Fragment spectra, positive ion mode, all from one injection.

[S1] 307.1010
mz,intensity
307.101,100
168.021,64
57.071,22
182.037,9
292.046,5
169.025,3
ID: Likely formula C16H16ClFN2O ([M+H]+, ion C16H17ClFN2O+). (p = 0.75). Elutes at 22.3 min.
Assigned peaks: 57.071 = C4H9+; 168.021 = C8H7ClNO+; 182.037 = C9H9ClNO+; 307.101 = precursor

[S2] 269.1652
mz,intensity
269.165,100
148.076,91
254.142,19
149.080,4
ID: [M+H]+ of C17H20N2O; probably Michler`s ketone, CN(C)c1ccc(C(=O)c2ccc(N(C)C)cc2)cc1 or a near isomer. (p = 0.87). Elutes at 20.8 min.
Assigned peaks: 148.076 = C9H10NO+; 254.142 = C16H18N2O+•; 269.165 = precursor
Candidates for C17H20N2O [M+H]+, with the chance of each: Michler`s ketone, CN(C)c1ccc(C(=O)c2ccc(N(C)C)cc2)cc1 48%; something else 52%

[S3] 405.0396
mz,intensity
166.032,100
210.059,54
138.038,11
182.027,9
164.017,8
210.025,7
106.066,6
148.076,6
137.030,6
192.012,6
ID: Likely formula C18H16N2O3S3 ([M+H]+, ion C18H17N2O3S3+). (p = 0.73). Elutes at 23.8 min.
Assigned peaks: 106.066 = C7H8N+; 138.038 = C7H8NS+; 148.076 = C9H10NO+; 164.017 = C8H6NOS+; 166.032 = C8H8NOS+; 182.027 = C8H8NO2S+; 192.012 = C9H6NO2S+; 210.059 = C10H12NO2S+

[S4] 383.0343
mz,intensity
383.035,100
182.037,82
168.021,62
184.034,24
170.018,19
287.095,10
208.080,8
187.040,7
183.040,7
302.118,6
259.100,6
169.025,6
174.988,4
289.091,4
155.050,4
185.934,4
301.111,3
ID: Candidate ion formulas, none certain: C13H16N2NaO6S2+ 0.11. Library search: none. Elutes at 23.6 min.

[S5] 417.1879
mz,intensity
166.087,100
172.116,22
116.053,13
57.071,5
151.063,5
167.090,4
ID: Candidate ion formulas, none certain: C19H33N2O4S2+ 0.44. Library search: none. Elutes at 22.6 min.

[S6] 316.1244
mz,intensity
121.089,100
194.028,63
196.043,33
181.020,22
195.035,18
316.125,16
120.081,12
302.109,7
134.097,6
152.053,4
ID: No confident formula. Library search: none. Elutes at 20.2 min.

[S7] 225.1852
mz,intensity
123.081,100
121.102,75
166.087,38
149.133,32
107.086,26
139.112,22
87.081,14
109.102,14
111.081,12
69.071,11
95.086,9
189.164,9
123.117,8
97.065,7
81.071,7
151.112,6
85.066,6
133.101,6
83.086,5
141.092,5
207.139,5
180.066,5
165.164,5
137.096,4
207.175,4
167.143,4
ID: Likely formula C14H24O2 ([M+H]+, ion C14H25O2+). (p = 0.84). Elutes at 23.7 min.
Assigned peaks: 69.071 = C5H9+; 81.071 = C6H9+; 83.086 = C6H11+; 85.066 = C5H9O+; 87.081 = C5H11O+; 95.086 = C7H11+; 97.065 = C6H9O+; 107.086 = C8H11+; 109.102 = C8H13+; 111.081 = C7H11O+; 121.102 = C9H13+; 123.081 = C8H11O+; 123.117 = C9H15+; 137.096 = C9H13O+; 139.112 = C9H15O+; 141.092 = C8H13O2+; 149.133 = C11H17+; 151.112 = C10H15O+; 165.164 = C12H21+; 167.143 = C11H19O+; 189.164 = C14H21+; 207.175 = C14H23O+

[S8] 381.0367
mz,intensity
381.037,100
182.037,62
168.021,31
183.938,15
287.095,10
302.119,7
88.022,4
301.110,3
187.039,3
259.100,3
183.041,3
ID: Ion formula probably C17H19BrClN2O+. (p = 0.53). Elutes at 23.2 min.
Assigned peaks: 168.021 = C8H7ClNO+; 182.037 = C9H9ClNO+; 259.100 = C15H16ClN2+; 381.037 = precursor

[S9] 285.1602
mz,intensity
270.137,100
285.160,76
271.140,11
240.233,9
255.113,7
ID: Likely formula C17H20N2O2 ([M+H]+, ion C17H21N2O2+). A better scan would help confirm this. (p = 0.71). Elutes at 19.8 min.
Assigned peaks: 270.137 = C16H18N2O2+•; 285.160 = precursor

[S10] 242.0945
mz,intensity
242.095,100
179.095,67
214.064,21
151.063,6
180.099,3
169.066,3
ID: Tentatively ethyl 4-[2-chloroethyl(methyl)amino]benzoate, CCOC(=O)c1ccc(N(C)CCCl)cc1 or a related isomer (C12H16ClNO2, [M+H]+). (p = 0.52). Elutes at 22.4 min.
Assigned peaks: 179.095 = C10H13NO2+•; 214.064 = C10H13ClNO2+; 242.095 = precursor
Candidates for C12H16ClNO2 [M+H]+, with the chance of each: ethyl 4-[2-chloroethyl(methyl)amino]benzoate, CCOC(=O)c1ccc(N(C)CCCl)cc1 39%; something else 61%

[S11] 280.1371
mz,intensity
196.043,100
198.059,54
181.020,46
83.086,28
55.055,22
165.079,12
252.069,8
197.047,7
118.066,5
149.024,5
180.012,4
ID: Candidate ion formulas, none certain: C15H22NO2S+ 0.79. If right, neutral C15H21NO2S, [M+H]+. Assuming C15H22NO2S+: main product ions: 198.059 C9H12NO2S+, 196.043 C9H10NO2S+, 180.012 C8H6NO2S+, 118.066 C8H8N+, 83.086 C6H11+, 55.055 C4H7+. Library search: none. Elutes at 22.8 min.

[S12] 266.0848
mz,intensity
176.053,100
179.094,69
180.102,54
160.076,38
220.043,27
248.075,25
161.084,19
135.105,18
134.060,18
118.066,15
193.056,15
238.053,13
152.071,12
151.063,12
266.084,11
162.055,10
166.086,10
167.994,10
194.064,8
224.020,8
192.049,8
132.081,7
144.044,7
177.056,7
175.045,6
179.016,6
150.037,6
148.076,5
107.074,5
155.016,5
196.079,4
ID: Likely formula C13H15NO3S ([M+H]+, ion C13H16NO3S+). (p = 0.84). Elutes at 19.7 min.
Assigned peaks: 118.066 = C8H8N+; 132.081 = C9H10N+; 134.060 = C8H8NO+; 135.105 = C9H13N+•; 144.044 = C9H6NO+; 148.076 = C9H10NO+; 150.037 = C8H8NS+; 151.063 = C8H9NO2+•; 152.071 = C8H10NO2+; 160.076 = C10H10NO+; 161.084 = C10H11NO+•; 162.055 = C9H8NO2+; 166.086 = C9H12NO2+; 176.053 = C10H10NS+; 179.094 = C10H13NO2+•; 180.102 = C10H14NO2+; 192.049 = C10H10NOS+; 193.056 = C10H11NOS+•; 194.064 = C10H12NOS+; 220.043 = C11H10NO2S+; 248.075 = C13H14NO2S+; 266.084 = precursor

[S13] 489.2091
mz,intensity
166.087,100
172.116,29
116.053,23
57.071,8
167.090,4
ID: Candidate ion formulas, none certain: C22H37N2O6S2+ 0.12. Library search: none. Elutes at 23.0 min.

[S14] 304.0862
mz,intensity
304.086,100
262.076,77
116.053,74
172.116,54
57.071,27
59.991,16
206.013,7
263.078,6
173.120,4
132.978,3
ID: Losses from the precursor: C2H2O to 262.076. Candidate ion formulas, none certain: C12H18NO6S+ 0.21. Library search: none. Elutes at 20.9 min.

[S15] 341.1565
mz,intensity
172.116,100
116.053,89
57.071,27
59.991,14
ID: Candidate ion formulas, none certain: C16H26ClN4S+ 0.10. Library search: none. Elutes at 22.9 min.

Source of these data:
Source given for the study: environmental samples
Study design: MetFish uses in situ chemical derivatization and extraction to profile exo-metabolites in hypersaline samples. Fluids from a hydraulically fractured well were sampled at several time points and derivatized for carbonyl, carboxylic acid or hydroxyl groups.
Run details: method: hydroxyl derivatization
Dataset: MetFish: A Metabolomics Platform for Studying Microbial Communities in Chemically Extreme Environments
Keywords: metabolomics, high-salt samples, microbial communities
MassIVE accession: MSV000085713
